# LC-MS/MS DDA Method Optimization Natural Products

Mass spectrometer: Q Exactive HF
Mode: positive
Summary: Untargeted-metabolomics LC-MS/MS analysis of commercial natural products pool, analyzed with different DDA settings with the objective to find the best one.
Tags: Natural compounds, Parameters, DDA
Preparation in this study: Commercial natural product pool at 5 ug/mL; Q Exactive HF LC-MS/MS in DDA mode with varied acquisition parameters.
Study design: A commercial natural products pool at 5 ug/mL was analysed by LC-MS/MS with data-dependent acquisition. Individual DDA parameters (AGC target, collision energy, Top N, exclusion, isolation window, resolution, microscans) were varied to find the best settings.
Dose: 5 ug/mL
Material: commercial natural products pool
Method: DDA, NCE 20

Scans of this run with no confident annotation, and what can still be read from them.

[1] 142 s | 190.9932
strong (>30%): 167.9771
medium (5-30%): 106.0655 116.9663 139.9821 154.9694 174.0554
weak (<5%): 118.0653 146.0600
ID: Reads as inorganic or metal-containing ion. This scan alone may not settle the call.

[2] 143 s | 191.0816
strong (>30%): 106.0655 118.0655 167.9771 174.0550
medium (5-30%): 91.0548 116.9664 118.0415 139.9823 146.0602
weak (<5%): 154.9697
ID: Composition C10H11N2O2+; not identified further.
Possible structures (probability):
  3-phenylpiperazine-2,5-dione, O=C1CNC(=O)C(c2ccccc2)N1 as [M+H]+, p=0.13
  2-[[(2S)-2-amino-2-phenylacetyl]amino]acetic acid, NC(C(=O)NCC(=O)O)c1ccccc1 as [M+H-H2O]+, p=0.04
  other, p=0.83
Peaks:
  91.0548 C7H7+ (C3H4N2O2 lost)
  106.0655 C7H8N+ (C3H3NO2 lost)
  118.0655 C8H8N+ (C2H3NO2 lost)
  146.0602 C9H8NO+ (CH3NO lost)
  174.0550 C10H8NO2+ (NH3 lost)

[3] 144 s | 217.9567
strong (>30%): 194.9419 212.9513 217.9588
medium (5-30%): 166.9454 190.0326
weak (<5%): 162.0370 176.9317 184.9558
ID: Reads as inorganic or metal-containing ion.

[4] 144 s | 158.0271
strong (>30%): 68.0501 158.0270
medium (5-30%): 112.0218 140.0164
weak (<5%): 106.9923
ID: C6H8NO2S+; most likely C6H7NO2S as [M+H]+. No structure assigned.
Peaks:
  68.0501 C4H6N+ (C2H2O2S lost)
  112.0218 C5H6NS+ (CH2O2 lost)
  140.0164 C6H6NOS+ (H2O lost)
  158.0270 C6H8NO2S+ (precursor)

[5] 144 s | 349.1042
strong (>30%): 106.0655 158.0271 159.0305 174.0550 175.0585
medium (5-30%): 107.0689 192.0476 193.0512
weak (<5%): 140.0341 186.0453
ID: Ion formula probably C16H18N3O4S+. Likely class: Lactams. What was isolated is the M+1 isotope of that ion.

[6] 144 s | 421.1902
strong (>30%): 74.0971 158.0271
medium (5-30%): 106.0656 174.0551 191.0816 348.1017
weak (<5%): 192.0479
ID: Ion formula probably C20H29N4O4S+.
Peaks:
  74.0971 C4H12N+
  106.0656 C7H8N+
  158.0271 C6H8NO2S+
  174.0551 C10H8NO2+
  191.0816 C10H11N2O2+
  348.1017 C16H18N3O4S+ (C4H11N lost)

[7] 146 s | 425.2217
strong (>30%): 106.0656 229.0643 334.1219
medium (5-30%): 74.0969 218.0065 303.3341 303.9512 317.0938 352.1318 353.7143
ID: By mass alone: 106.0656 C7H8N+, 74.0969 C4H12N+. No confident formula. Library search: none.

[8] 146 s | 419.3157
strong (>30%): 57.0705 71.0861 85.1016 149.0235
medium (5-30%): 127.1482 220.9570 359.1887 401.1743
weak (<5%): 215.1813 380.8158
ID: C26H43O4+; most likely C26H42O4 as [M+H]+. No structure assigned. Likely class: Benzene and substituted derivatives.
Possible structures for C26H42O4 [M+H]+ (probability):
  Diisononyl phthalate, CC(C)CCCCCCOC(=O)c1ccccc1C(=O)OCCCCCCC(C)C, p=0.30
  Bis(3,5,5-trimethylhexyl) phthalate, CC(CCOC(=O)c1ccccc1C(=O)OCCC(C)CC(C)(C)C)CC(C)(C)C, p=0.05
  bis(2,4-dimethylheptyl) benzene-1,2-dicarboxylate, CCCC(C)CC(C)COC(=O)c1ccccc1C(=O)OCC(C)CC(C)CCC, p=0.03
  other, p=0.62
Peaks:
  57.0705 C4H9+
  71.0861 C5H11+
  85.1016 C6H13+
  127.1482 C9H19+
  149.0235 C8H5O3+

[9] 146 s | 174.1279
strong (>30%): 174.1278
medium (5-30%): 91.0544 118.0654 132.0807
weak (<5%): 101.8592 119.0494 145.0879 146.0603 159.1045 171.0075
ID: [M+H]+ of C12H15N, probably 2,2,4-Trimethyl-1,2-dihydroquinoline, CC1=CC(C)(C)Nc2ccccc21.
Possible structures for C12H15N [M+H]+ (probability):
  2,2,4-Trimethyl-1,2-dihydroquinoline, CC1=CC(C)(C)Nc2ccccc21, p=0.74
  other, p=0.26
Peaks:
  91.0544 C7H7+ (C5H9N lost)
  118.0654 C8H8N+ (C4H8 lost)
  132.0807 C9H10N+ (C3H6 lost)
  159.1045 C11H13N+•
  174.1278 C12H16N+ (precursor)

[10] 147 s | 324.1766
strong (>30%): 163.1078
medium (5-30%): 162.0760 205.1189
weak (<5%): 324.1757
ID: C12H26N3O7+; most likely C12H25N3O7 as [M+H]+. No structure assigned. Likely class: Organooxygen compounds.
Possible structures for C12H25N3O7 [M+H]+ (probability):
  4-O-(6-Amino-6-deoxy-glucopyranosyl)-2-deoxy-streptamine, NCC1OC(OC2C(N)CC(N)C(O)C2O)C(O)C(O)C1O, p=0.21
  Paromamine, NC1CC(N)C(OC2OC(CO)C(O)C(O)C2N)C(O)C1O, p=0.19
  Tobramycin, fragment AB or degraded, NC1CC(N)C(OC2OC(CO)C(O)C(N)C2O)C(O)C1O, p=0.18
  other, p=0.42
Peaks:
  162.0760 C6H12NO4+ (C6H14N2O3 lost)
  163.1078 C6H15N2O3+ (C6H11NO4 lost)
  205.1189 C8H17N2O4+ (C4H9NO3 lost)
  324.1757 C12H26N3O7+ (precursor)

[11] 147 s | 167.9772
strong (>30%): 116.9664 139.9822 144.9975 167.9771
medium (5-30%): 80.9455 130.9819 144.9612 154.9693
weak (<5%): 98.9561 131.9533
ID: Reads as inorganic or metal-containing ion.

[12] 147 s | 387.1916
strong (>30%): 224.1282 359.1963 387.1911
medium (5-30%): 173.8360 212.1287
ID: C21H27N2O5+; most likely C21H26N2O5 as [M+H]+. No structure assigned.
Possible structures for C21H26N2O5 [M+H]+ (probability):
  CCC12CCCN3CCC(=O)c4ccccc4N(C(=O)C31)C(O)(C(=O)OC)C2, p=0.13
  other, p=0.87
Peaks:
  212.1287 C11H18NO3+ (C10H9NO2 lost)
  224.1282 C12H18NO3+ (C9H9NO2 lost)
  359.1963 C20H27N2O4+ (CO lost)
  387.1911 C21H27N2O5+ (precursor)

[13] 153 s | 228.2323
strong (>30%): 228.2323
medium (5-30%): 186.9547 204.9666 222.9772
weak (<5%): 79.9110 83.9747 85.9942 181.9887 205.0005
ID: Ion formula probably C14H30NO+.

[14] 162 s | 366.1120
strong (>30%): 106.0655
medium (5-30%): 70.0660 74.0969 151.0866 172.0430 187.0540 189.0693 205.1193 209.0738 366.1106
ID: C16H20N3O5S+; most likely C16H19N3O5S as [M+H]+. No structure assigned.
Possible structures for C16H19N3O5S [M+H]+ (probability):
  CC1=C(C(=O)O)NC(C(NC(=O)C(N)c2ccccc2)C(=O)O)SC1, p=0.30
  CC1(C)C(C(=O)O)N2C(=O)C(NC(=O)C(N)c3ccccc3)C2S1=O, p=0.06
  CC1CSC2C(NC(=O)C(N)c3ccccc3)C(=O)N2C1(O)C(=O)O, p=0.03
  other, p=0.61
Peaks:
  70.0660 C4H8N+
  74.0969 C4H12N+
  106.0655 C7H8N+
  151.0866 C8H11N2O+
  172.0430 C7H10NO2S+ (C9H10N2O3 lost)
  209.0738 C10H13N2OS+ (C6H7NO4 lost)
  366.1106 C16H20N3O5S+ (precursor)

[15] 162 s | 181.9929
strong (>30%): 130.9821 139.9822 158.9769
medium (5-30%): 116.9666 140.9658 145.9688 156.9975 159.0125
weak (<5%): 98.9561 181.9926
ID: Reads as inorganic or metal-containing ion.

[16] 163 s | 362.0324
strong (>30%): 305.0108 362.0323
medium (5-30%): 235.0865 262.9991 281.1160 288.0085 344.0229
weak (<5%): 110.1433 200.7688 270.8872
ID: Precursor loses H2O to 344.0229. No confident formula. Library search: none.

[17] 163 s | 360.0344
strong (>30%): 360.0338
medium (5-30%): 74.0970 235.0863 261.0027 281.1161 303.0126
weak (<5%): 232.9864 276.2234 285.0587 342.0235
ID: C16H15BrN3O2+; most likely C16H14BrN3O2 as [M+H]+. No structure assigned.
Peaks:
  235.0863 C15H11N2O+ (CH4BrNO lost)
  261.0027 C12H10BrN2+ (C4H5NO2 lost)
  281.1161 C16H15N3O2+•
  303.0126 C14H12BrN2O+ (C2H3NO lost)
  342.0235 C16H13BrN3O+ (H2O lost)
  360.0338 C16H15BrN3O2+ (precursor)

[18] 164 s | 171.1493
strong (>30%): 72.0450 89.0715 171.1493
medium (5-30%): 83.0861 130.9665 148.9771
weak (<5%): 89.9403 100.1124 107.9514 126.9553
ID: [M+H]+ of C9H18N2O; best candidate, uncertain: 3-Cyclohexyl-1,1-dimethylurea, CN(C)C(=O)NC1CCCCC1.
Possible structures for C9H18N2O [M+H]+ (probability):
  3-Cyclohexyl-1,1-dimethylurea, CN(C)C(=O)NC1CCCCC1, p=0.58
  other, p=0.42
Peaks:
  72.0450 C3H6NO+ (C6H13N lost)
  83.0861 C6H11+ (C3H8N2O lost)
  89.0715 C3H9N2O+ (C6H10 lost)
  171.1493 C9H19N2O+ (precursor)

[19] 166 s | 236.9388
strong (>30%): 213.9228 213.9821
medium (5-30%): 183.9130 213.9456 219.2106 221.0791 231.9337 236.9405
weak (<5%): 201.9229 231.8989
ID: Reads as inorganic or metal-containing ion.

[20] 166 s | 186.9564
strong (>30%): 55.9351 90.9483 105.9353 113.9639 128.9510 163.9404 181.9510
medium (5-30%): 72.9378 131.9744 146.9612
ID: Reads as inorganic or metal-containing ion.

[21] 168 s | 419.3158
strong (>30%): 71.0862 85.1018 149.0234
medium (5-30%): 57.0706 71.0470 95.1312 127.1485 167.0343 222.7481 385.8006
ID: C26H43O4+; most likely C26H42O4 as [M+H]+. No structure assigned. Likely class: Benzene and substituted derivatives.
Possible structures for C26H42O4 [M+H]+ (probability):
  Diisononyl phthalate, CC(C)CCCCCCOC(=O)c1ccccc1C(=O)OCCCCCCC(C)C, p=0.30
  Bis(3,5,5-trimethylhexyl) phthalate, CC(CCOC(=O)c1ccccc1C(=O)OCCC(C)CC(C)(C)C)CC(C)(C)C, p=0.05
  bis(2,4-dimethylheptyl) benzene-1,2-dicarboxylate, CCCC(C)CC(C)COC(=O)c1ccccc1C(=O)OCC(C)CC(C)CCC, p=0.03
  other, p=0.62
Peaks:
  57.0706 C4H9+
  71.0862 C5H11+
  85.1018 C6H13+
  127.1485 C9H19+
  149.0234 C8H5O3+
  167.0343 C8H7O4+

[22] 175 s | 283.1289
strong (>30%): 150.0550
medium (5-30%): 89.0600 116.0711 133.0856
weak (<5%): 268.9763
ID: Ion formula probably C13H19N2O5+.
Peaks:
  89.0600 C4H9O2+ (C9H10N2O3 lost)
  116.0711 C5H10NO2+ (C8H9NO3 lost)
  133.0856 C6H13O3+ (C7H6N2O2 lost)
  150.0550 C8H8NO2+ (C5H11NO3 lost)

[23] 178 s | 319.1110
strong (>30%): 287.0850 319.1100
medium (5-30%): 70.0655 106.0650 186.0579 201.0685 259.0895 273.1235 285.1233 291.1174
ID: Ion formula probably C16H19N2O3S+.
Peaks:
  70.0655 C4H8N+
  106.0650 C7H8N+
  186.0579 C8H12NO2S+ (C8H7NO lost)
  201.0685 C8H13N2O2S+ (C8H6O lost)
  259.0895 C14H15N2OS+ (C2H4O2 lost)
  273.1235 C15H17N2O3+ (CH2S lost)
  285.1233 C16H17N2O3+ (H2S lost)
  287.0850 C15H15N2O2S+ (CH4O lost)
  291.1174 C15H19N2O2S+ (CO lost)
  319.1100 C16H19N2O3S+ (precursor)

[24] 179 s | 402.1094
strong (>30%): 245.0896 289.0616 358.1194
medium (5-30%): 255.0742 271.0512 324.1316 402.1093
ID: Ion formula probably C17H21N3NaO5S+. Likely class: Carboxylic acids and derivatives.
Peaks:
  245.0896 C11H14N2NaO3+ (C6H7NO2S lost)
  255.0742 C12H12N2NaO3+ (C5H9NO2S lost)
  271.0512 C12H12N2NaO2S+ (C5H9NO3 lost)
  289.0616 C12H14N2NaO3S+ (C5H7NO2 lost)
  324.1316 C16H19N3NaO3+ (CH2O2S lost)
  358.1194 C16H21N3NaO3S+ (CO2 lost)
  402.1093 C17H21N3NaO5S+ (precursor)

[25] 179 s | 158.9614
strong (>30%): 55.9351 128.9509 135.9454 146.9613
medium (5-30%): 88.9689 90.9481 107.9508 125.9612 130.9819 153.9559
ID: Reads as inorganic or metal-containing ion.

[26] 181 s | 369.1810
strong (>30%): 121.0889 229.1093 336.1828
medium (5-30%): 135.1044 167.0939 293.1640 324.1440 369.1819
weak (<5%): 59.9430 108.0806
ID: Ion formula probably C21H25N2O4+.

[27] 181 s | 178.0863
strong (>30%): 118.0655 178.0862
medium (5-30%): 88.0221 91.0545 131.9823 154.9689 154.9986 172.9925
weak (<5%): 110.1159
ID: Composition C10H12NO2+; not identified further. This scan alone may not settle the call.
Peaks:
  91.0545 C7H7+ (C3H5NO2 lost)
  118.0655 C8H8N+ (C2H4O2 lost)
  178.0862 C10H12NO2+ (precursor)

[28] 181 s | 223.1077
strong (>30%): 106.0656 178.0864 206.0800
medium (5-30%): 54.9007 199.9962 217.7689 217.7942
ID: C11H15N2O3+; most likely C11H14N2O3 as [M+H]+. No structure assigned. This scan alone may not settle the call.
Peaks:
  106.0656 C7H8N+ (C4H7NO3 lost)
  178.0864 C10H12NO2+ (CH3NO lost)

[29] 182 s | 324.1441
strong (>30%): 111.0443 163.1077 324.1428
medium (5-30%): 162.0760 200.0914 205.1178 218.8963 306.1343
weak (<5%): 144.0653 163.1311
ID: Ion formula probably C16H22NO6+.

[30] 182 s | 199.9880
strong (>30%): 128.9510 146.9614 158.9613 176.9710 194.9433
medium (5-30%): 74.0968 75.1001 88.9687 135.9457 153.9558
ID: Reads as inorganic or metal-containing ion.
